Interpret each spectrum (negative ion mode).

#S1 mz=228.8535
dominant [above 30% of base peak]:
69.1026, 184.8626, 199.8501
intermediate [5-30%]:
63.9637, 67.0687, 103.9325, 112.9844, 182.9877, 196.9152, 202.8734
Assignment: Reads as inorganic or metal-containing ion. The spectrum may be mixed. tR 2.7 min. Collision energy 21.5.

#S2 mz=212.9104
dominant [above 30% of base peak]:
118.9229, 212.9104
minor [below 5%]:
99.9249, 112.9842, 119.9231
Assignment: Reads as inorganic or metal-containing ion. tR 2.7 min. Collision energy 21.5.

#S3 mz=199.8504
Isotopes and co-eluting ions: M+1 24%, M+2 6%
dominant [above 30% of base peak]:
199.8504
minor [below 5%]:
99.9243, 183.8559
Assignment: Reads as inorganic or metal-containing ion. A better scan would help confirm this. tR 2.7 min. Collision energy 21.5.

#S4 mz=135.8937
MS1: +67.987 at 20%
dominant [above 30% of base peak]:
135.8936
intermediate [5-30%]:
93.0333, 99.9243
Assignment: Reads as inorganic or metal-containing ion. A better scan would help confirm this. tR 2.8 min. Collision energy 21.5.

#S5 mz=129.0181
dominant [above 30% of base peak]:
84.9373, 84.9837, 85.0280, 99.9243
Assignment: Reads as inorganic or metal-containing ion. The spectrum may be mixed. tR 2.8 min. Collision energy 21.5.

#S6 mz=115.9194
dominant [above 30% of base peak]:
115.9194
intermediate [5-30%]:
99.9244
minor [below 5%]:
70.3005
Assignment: Reads as inorganic or metal-containing ion. A better scan would help confirm this. tR 2.8 min. Collision energy 21.5.

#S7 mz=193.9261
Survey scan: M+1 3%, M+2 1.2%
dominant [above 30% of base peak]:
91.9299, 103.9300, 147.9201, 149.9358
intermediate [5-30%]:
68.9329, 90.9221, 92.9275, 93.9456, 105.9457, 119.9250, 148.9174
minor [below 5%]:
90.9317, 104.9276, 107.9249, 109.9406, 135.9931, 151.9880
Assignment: Reads as inorganic or metal-containing ion. tR 2.8 min. Collision energy 21.5.

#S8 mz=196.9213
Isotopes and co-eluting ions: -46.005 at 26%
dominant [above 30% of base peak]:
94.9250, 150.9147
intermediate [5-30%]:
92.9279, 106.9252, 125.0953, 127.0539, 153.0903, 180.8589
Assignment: Reads as inorganic or metal-containing ion. tR 2.8 min. Collision energy 21.5.

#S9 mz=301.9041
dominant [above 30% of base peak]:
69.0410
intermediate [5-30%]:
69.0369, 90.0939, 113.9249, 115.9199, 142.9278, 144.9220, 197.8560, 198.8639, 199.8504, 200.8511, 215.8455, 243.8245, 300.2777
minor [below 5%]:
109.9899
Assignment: Reads as inorganic or metal-containing ion. tR 2.8 min. Collision energy 21.5.

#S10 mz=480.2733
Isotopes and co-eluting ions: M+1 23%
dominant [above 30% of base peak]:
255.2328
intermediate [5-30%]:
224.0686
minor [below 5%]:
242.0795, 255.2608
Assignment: Likely formula C22H44NO8P ([M-H]-, ion C22H43NO8P-). Class: Glycerophospholipids. tR 2.8 min. Collision energy 21.5.
Peak assignments: m/z 255.2328 C16H31O2-; m/z 224.0686 C7H15NO5P-
Chance of each structure for C22H44NO8P [M-H]-: 0.10 CCCCCCCCCCCCCCCC(=O)OCC(COP(=O)(O)OCCN)OC=O (in silico); 0.09 1,2-diheptanoyl-glycero-3-phosphocholine, CCCCCCC(=O)OCC(COP(=O)([O-])OCC[N+](C)(C)C)OC(=O)CCCCCC; 0.81 none of these

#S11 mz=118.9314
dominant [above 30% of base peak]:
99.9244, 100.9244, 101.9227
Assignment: Reads as inorganic or metal-containing ion. The spectrum may be mixed. tR 2.8 min. Collision energy 21.5.

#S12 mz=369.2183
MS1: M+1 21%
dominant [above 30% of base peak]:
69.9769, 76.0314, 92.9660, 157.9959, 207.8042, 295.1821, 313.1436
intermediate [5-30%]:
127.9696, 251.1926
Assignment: Ion formula probably C22H29N2O3-. A better scan would help confirm this. tR 2.8 min. Collision energy 21.5.

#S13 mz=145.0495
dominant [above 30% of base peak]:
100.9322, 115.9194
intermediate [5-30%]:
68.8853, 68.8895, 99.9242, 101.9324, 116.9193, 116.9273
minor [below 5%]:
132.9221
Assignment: Reads as inorganic or metal-containing ion. The spectrum may be mixed. tR 2.8 min. Collision energy 21.5.

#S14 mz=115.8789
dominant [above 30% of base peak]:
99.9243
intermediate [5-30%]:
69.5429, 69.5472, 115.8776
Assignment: Reads as inorganic or metal-containing ion. A better scan would help confirm this. The spectrum may be mixed. tR 2.8 min. Collision energy 21.5.

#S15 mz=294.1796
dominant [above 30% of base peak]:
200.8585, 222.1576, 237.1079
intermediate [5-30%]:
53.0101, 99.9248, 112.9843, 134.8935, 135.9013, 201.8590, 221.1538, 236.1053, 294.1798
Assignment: Composition C17H25O4-; not identified further. The selected precursor is its M+1 isotope peak. The spectrum may be mixed. tR 2.8 min. Collision energy 21.5.

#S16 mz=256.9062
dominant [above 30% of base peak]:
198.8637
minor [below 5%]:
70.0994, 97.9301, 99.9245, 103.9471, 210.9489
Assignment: Reads as inorganic or metal-containing ion. A better scan would help confirm this. tR 2.8 min. Collision energy 21.5.

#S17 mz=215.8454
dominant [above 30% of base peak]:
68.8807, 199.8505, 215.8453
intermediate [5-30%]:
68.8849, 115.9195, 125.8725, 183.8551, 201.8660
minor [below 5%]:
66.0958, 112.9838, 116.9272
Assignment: Reads as inorganic or metal-containing ion. tR 2.9 min. Collision energy 21.5.

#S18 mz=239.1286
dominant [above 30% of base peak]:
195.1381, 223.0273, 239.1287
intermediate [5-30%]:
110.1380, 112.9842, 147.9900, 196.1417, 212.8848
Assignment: Likely formula C13H20O4 ([M-H]-, ion C13H19O4-). A better scan would help confirm this. tR 2.9 min. Collision energy 21.5.
Peak assignments: m/z 239.1287 C13H19O4- precursor; m/z 195.1381 C12H19O2- (loss of CO2)
Chance of each structure for C13H20O4 [M-H]-: 0.06 CC(C)CC(=O)C1=C(O)C(CC(C)C)OC1=O; 0.06 CC(C)(C)C(=O)C1(O)OC(=O)C=C1C(C)(C)C (in silico); 0.88 none of these

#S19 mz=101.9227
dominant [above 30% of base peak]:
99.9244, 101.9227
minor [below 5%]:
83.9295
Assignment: Reads as inorganic or metal-containing ion. A better scan would help confirm this. The spectrum may be mixed. tR 2.9 min. Collision energy 21.5.

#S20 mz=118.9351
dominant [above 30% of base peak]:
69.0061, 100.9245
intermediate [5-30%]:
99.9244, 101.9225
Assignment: Reads as inorganic or metal-containing ion. A better scan would help confirm this. The spectrum may be mixed. tR 2.9 min. Collision energy 21.5.

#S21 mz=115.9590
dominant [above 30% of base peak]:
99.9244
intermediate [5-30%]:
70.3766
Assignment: Reads as inorganic or metal-containing ion. A better scan would help confirm this. The spectrum may be mixed. tR 2.9 min. Collision energy 21.5.

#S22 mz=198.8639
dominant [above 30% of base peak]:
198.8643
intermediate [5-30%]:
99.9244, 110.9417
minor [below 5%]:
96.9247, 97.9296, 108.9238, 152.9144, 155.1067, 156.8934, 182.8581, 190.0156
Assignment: Reads as inorganic or metal-containing ion. The spectrum may be mixed. tR 2.9 min. Collision energy 21.5.

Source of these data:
Sample origin: Solanum lycopersicum
Mass spectrometer: Thermo Q Exactive Plus Orbitrap
Preparation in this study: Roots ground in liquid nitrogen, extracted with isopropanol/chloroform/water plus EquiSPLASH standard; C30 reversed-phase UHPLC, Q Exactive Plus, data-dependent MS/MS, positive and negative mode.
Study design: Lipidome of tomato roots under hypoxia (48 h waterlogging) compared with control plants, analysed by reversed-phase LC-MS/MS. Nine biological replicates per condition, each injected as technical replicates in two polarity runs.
Run details: material: roots; extract: isopropanol/chloroform/methanol lipid extraction; strain: Moneymaker; treatment: control (no waterlogging); method: C30 reversed phase, negative mode
Project: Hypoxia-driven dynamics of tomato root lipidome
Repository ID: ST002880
